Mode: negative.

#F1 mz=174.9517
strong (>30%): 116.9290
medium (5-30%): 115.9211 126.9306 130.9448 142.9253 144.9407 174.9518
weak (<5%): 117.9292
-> Reads as inorganic or metal-containing ion. Estimated probability 0.80. Retention 10.2 min. Collision energy 40.

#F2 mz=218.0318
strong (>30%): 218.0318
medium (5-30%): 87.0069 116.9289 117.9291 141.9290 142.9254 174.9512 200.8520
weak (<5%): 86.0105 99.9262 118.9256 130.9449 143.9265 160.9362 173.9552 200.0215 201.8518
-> Reads as inorganic or metal-containing ion. Estimated probability 0.80. Retention 10.2 min. Collision energy 40.

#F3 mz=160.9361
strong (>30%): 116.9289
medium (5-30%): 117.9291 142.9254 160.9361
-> Reads as inorganic or metal-containing ion. Estimated probability 0.80. Retention 10.2 min. Collision energy 40.

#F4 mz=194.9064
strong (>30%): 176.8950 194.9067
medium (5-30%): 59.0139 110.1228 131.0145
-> Reads as inorganic or metal-containing ion. A better scan would help confirm this. Estimated probability 0.78. The spectrum may be mixed. Retention 10.2 min. Collision energy 40.

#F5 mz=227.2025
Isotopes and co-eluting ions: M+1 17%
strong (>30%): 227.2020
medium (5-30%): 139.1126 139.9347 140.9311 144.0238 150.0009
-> C14H27O2-; most likely C14H28O2 as [M-H]-. No structure assigned. Retention 10.2 min. Collision energy 40.

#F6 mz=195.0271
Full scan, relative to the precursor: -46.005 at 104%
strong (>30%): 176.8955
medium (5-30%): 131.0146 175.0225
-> Reads as inorganic or metal-containing ion. A better scan would help confirm this. Estimated probability 0.78. Retention 10.2 min. Collision energy 40.

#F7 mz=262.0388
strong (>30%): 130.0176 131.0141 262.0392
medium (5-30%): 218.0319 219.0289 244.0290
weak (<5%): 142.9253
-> Reads as metal adduct ion. Estimated probability 0.60. Retention 10.2 min. Collision energy 40.

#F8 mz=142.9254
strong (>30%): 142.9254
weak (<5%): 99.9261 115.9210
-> Ion formula probably C3BrN2-. Retention 10.2 min. Collision energy 40.

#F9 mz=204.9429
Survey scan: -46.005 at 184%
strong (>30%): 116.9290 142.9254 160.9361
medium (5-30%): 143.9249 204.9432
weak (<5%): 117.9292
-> Reads as inorganic or metal-containing ion. Estimated probability 0.80. Retention 10.2 min. Collision energy 40.

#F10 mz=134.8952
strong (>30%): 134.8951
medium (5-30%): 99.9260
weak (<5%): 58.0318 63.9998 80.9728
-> Reads as inorganic or metal-containing ion. Estimated probability 0.65. Retention 10.2 min. Collision energy 40.

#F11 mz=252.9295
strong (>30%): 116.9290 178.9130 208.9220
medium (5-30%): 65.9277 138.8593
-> Reads as inorganic or metal-containing ion. Estimated probability 0.65. The spectrum may be mixed. Retention 10.2 min. Collision energy 40.

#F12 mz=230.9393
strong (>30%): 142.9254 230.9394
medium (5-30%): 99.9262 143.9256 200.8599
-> Reads as inorganic or metal-containing ion. Estimated probability 0.80. The spectrum may be mixed. Retention 10.3 min. Collision energy 40.

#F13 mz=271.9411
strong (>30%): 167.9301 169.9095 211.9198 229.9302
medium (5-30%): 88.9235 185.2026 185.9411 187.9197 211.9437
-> Reads as inorganic or metal-containing ion. Estimated probability 0.80. Retention 10.3 min. Collision energy 40.

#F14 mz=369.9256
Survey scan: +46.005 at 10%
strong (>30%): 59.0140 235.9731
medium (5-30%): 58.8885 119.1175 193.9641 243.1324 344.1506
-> Reads as inorganic or metal-containing ion. Estimated probability 0.80. Retention 10.3 min. Collision energy 40.

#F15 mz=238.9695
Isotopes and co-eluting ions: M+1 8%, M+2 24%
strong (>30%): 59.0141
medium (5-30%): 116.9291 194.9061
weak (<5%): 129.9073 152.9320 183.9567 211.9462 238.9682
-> Candidate ion formulas, none certain: C6H7O6S2- 0.41. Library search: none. Retention 10.3 min. Collision energy 40.

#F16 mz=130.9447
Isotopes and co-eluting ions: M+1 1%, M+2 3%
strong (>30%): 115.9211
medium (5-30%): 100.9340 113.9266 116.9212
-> Reads as inorganic or metal-containing ion. Estimated probability 0.80. Retention 10.3 min. Collision energy 40.

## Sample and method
Species: Mus musculus
Mass spectrometer: Thermo Q Exactive HF hybrid Orbitrap
Material: anterior cingulate cortex
Genotype: Shank3b knockout
Run details: chromatography: Reversed phase; Thermo Hypersil GOLD aQ (100 x 2.1mm,1.9um); sample source: Anterior Cingulate Cortex; treatment: KO
Title: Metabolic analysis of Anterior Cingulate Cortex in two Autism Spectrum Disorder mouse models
